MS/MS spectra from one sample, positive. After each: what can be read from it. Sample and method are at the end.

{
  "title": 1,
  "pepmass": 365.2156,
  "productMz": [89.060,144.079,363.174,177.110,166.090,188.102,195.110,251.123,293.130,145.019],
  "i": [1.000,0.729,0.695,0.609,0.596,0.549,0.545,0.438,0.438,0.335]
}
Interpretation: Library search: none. No confident formula. By mass alone: 89.060 C4H9O2+. Often a marker: 89.060 (polyethylene glycol unit); isomers are possible. Elutes at 3.2 min.

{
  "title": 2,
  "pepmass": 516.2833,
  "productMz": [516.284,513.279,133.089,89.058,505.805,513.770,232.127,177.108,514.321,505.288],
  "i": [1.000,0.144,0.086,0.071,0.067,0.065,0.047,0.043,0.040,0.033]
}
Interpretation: Tentative composition C22H46NO10S+. A better scan would help confirm this. Elutes at 3.3 min.

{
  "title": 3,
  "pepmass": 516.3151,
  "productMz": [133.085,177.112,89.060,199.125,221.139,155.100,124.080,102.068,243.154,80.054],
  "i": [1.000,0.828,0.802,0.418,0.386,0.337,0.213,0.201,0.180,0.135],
  "ann": ["","","C4H9O2+","","C10H21O5+","","","","",""]
}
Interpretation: Tentative composition C26H46NO9+. A better scan would help confirm this. Estimated probability 0.75. Elutes at 3.3 min.

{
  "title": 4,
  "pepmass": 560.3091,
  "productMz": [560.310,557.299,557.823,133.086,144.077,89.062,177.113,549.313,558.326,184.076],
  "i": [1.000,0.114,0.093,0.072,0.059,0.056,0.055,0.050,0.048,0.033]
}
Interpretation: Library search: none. No confident formula. By mass alone: 144.077 C5H10N3O2+. Elutes at 3.4 min.

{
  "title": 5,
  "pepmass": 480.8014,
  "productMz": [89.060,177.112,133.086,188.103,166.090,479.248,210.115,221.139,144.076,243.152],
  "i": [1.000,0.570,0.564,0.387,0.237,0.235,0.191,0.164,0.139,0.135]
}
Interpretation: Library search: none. No confident formula. By mass alone: 144.076 C5H10N3O2+, 89.060 C4H9O2+. Often a marker: 89.060 (polyethylene glycol unit); isomers are possible. Elutes at 3.2 min.

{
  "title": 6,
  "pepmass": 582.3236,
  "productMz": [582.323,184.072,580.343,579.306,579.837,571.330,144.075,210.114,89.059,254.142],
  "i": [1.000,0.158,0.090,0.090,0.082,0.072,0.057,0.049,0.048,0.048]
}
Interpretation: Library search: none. No confident formula. Elutes at 3.4 min.

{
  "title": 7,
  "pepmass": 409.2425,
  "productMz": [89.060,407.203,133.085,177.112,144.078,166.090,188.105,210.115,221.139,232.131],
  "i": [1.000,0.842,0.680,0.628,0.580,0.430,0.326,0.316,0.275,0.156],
  "ann": ["C4H9O2+","","","","","","","","C10H21O5+ (loss of C9H16O4)",""]
}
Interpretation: C19H37O9+; most likely C19H36O9 as [M+H]+. No structure assigned. Estimated probability 0.75. Elutes at 3.3 min.
Possible structures for C19H36O9 [M+H]+ (probability): C#CCOCCOCCOCCOCCOCCOCCOCCOCCO (40%) | something else (60%)

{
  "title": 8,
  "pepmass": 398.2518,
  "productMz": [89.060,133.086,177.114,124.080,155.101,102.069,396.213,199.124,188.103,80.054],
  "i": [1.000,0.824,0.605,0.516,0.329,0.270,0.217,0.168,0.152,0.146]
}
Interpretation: Tentative composition C21H36NO6+. A better scan would help confirm this. Estimated probability 0.74. Elutes at 3.3 min.

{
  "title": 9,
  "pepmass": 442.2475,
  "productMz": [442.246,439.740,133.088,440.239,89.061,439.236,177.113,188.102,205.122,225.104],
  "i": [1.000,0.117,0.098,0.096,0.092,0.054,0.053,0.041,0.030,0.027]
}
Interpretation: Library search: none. No confident formula. Elutes at 3.4 min.

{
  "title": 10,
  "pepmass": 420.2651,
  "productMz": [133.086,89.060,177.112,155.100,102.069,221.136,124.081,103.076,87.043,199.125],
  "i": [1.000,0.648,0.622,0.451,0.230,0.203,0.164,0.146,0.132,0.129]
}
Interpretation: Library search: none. No confident formula. By mass alone: 103.076 C5H11O2+, 89.060 C4H9O2+. Often a marker: 89.060 (polyethylene glycol unit); isomers are possible. Elutes at 3.4 min.

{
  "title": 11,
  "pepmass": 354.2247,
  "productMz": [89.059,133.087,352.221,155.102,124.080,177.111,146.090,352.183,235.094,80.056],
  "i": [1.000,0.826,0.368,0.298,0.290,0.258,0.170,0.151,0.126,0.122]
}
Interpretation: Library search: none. No confident formula. Elutes at 3.2 min.

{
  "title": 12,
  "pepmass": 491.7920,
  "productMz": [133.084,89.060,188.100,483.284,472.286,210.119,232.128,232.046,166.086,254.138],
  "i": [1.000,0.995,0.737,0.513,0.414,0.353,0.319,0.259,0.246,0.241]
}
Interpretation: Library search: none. No confident formula. By mass alone: 89.060 C4H9O2+. Often a marker: 89.060 (polyethylene glycol unit); isomers are possible. Elutes at 3.3 min.

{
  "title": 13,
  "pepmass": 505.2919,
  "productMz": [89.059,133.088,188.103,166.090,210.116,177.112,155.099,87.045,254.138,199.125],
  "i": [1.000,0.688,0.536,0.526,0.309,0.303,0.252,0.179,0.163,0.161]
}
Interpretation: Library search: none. No confident formula. By mass alone: 89.059 C4H9O2+, 87.045 C4H7O2+. Often a marker: 89.059 (polyethylene glycol unit); isomers are possible. Elutes at 3.3 min.

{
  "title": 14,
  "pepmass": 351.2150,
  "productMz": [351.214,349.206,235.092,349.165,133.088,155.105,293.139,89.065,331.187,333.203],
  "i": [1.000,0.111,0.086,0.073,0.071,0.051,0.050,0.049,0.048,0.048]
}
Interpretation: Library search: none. No confident formula. Elutes at 3.2 min.

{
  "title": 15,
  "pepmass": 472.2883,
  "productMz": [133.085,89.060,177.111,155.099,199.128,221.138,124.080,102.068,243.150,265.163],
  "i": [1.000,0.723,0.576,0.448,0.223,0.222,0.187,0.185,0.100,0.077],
  "ann": ["","C4H9O2+","","","","C10H21O5+","","","",""]
}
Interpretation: Tentative composition C24H42NO8+. A better scan would help confirm this. Estimated probability 0.68. Elutes at 3.2 min.

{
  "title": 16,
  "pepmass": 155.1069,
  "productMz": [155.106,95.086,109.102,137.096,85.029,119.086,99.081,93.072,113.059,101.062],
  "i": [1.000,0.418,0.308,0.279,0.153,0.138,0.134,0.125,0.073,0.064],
  "ann": ["C9H15O2+ precursor","C7H11+ (loss of C2H4O2)","C8H13+ (loss of CH2O2)","C9H13O+ (loss of H2O)","C4H5O2+ (loss of C5H10)","C9H11+ (loss of 2 H2O)","C6H11O+ (loss of C3H4O)","","C6H9O2+ (loss of C3H6)",""]
}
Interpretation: C9H15O2+; most likely C9H14O2 as [M+H]+. No structure assigned. Class: Lactones. A better scan would help confirm this. Estimated probability 0.91. Elutes at 3.4 min.
Possible structures for C9H14O2 [M+H]+ (probability): Octahydrocoumarin, trans-(-)-, O=C1CCC2CCCCC2O1 (30%) | 5-pent-1-enyloxolan-2-one, CCCC=CC1CCC(=O)O1 (16%) | 5-(3-methylbut-1-enyl)oxolan-2-one, CC(C)C=CC1CCC(=O)O1 (4%) | 5-(2,2-dimethylcyclopropyl)oxolan-2-one, CC1(C)CC1C1CCC(=O)O1 (3%) | something else (47%)

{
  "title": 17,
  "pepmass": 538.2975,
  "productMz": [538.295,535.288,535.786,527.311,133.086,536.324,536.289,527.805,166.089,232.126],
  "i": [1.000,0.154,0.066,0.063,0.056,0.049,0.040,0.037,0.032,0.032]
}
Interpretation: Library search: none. No confident formula. Elutes at 3.3 min.

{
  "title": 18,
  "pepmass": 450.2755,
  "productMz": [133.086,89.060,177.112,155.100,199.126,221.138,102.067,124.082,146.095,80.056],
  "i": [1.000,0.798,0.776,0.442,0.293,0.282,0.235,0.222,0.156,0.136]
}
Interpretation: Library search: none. No confident formula. By mass alone: 89.060 C4H9O2+. Often a marker: 89.060 (polyethylene glycol unit); isomers are possible. Elutes at 3.2 min.

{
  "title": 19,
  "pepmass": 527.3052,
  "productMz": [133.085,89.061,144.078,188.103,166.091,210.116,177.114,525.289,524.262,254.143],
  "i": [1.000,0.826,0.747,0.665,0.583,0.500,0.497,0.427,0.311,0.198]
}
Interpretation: Tentative composition C24H47O12+. A better scan would help confirm this. Elutes at 3.3 min.

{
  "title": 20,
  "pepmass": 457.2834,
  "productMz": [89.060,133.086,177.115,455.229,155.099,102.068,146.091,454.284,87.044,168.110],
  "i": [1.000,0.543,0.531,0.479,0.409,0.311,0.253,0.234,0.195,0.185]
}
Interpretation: [M+H]+ of C21H44O8S; probably CCCCCCCCCCCCCOCCOCCOCCOCCOS(=O)(=O)O or a near isomer. Elutes at 3.3 min.

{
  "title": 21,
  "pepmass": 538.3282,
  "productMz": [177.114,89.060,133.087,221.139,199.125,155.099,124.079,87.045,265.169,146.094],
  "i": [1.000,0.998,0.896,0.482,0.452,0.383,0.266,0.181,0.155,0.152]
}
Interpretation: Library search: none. No confident formula. By mass alone: 89.060 C4H9O2+, 87.045 C4H7O2+. Often a marker: 89.060 (polyethylene glycol unit); isomers are possible. Elutes at 3.4 min.

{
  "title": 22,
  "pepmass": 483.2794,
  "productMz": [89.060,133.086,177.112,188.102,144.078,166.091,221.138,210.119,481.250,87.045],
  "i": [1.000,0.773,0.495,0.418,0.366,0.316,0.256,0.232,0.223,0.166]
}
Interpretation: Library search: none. No confident formula. By mass alone: 89.060 C4H9O2+, 87.045 C4H7O2+. Often a marker: 89.060 (polyethylene glycol unit); isomers are possible. Elutes at 3.3 min.

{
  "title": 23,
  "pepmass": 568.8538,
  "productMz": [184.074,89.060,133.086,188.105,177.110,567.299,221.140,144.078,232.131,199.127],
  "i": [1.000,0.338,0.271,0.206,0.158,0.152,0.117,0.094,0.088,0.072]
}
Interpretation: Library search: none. No confident formula. By mass alone: 89.060 C4H9O2+. Often a marker: 89.060 (polyethylene glycol unit); isomers are possible. Elutes at 3.4 min.

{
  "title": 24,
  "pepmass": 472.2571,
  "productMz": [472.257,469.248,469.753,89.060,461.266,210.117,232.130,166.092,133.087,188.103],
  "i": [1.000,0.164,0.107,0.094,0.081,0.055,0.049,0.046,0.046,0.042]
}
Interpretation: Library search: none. No confident formula. By mass alone: 89.060 C4H9O2+. Often a marker: 89.060 (polyethylene glycol unit); isomers are possible. Elutes at 3.2 min.

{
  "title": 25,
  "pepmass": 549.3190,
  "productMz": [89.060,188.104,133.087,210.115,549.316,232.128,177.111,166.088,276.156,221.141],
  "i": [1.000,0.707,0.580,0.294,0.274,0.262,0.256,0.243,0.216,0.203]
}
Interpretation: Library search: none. No confident formula. By mass alone: 89.060 C4H9O2+. Often a marker: 89.060 (polyethylene glycol unit); isomers are possible. Elutes at 3.4 min.

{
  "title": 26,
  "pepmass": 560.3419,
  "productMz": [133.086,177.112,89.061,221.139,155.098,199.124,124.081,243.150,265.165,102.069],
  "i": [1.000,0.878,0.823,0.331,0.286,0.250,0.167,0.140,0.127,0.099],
  "ann": ["","","","C10H21O5+","","","","","C12H25O6+",""]
}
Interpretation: Tentative composition C28H50NO10+. A better scan would help confirm this. Estimated probability 0.87. Elutes at 3.4 min.

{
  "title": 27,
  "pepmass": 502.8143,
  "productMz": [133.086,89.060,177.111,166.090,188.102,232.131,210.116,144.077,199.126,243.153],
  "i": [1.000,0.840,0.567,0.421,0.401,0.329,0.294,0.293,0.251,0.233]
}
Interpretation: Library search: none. No confident formula. By mass alone: 144.077 C5H10N3O2+, 89.060 C4H9O2+. Often a marker: 89.060 (polyethylene glycol unit); isomers are possible. Elutes at 3.3 min.

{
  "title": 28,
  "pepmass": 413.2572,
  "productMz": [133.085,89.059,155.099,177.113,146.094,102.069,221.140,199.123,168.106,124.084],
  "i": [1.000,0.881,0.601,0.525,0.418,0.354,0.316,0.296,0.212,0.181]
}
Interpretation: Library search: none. No confident formula. By mass alone: 89.059 C4H9O2+. Often a marker: 89.059 (polyethylene glycol unit); isomers are possible. Elutes at 3.2 min.

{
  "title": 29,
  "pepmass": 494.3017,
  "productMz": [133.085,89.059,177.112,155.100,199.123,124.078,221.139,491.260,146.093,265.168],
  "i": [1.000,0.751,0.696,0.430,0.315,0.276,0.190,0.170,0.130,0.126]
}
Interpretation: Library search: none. No confident formula. By mass alone: 146.093 C5H12N3O2+, 89.059 C4H9O2+. Often a marker: 89.059 (polyethylene glycol unit); isomers are possible. Elutes at 3.3 min.

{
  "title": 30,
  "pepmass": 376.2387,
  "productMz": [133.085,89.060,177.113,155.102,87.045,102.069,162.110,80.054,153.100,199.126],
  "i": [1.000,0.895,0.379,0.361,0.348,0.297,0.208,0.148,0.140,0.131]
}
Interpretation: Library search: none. No confident formula. By mass alone: 89.060 C4H9O2+, 87.045 C4H7O2+. Often a marker: 89.060 (polyethylene glycol unit); isomers are possible. Elutes at 3.3 min.

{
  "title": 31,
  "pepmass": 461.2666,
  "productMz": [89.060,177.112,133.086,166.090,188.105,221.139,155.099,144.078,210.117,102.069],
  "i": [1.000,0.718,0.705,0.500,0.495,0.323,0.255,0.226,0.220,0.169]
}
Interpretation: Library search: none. No confident formula. By mass alone: 89.060 C4H9O2+. Often a marker: 89.060 (polyethylene glycol unit); isomers are possible. Elutes at 3.2 min.

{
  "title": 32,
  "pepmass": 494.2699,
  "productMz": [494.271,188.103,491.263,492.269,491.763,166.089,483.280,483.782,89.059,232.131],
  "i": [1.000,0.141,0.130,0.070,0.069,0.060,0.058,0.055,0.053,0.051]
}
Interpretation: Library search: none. No confident formula. By mass alone: 89.059 C4H9O2+. Often a marker: 89.059 (polyethylene glycol unit); isomers are possible. Elutes at 3.2 min.

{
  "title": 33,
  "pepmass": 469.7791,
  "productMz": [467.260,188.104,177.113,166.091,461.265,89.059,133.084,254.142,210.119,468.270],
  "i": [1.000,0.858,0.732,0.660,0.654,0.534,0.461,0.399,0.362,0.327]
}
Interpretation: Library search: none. No confident formula. Elutes at 3.2 min.

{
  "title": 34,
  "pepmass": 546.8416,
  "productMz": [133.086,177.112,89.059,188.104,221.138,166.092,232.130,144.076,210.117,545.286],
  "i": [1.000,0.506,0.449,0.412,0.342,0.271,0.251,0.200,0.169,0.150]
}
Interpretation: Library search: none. No confident formula. By mass alone: 144.076 C5H10N3O2+, 89.059 C4H9O2+. Often a marker: 89.059 (polyethylene glycol unit); isomers are possible. Elutes at 3.4 min.
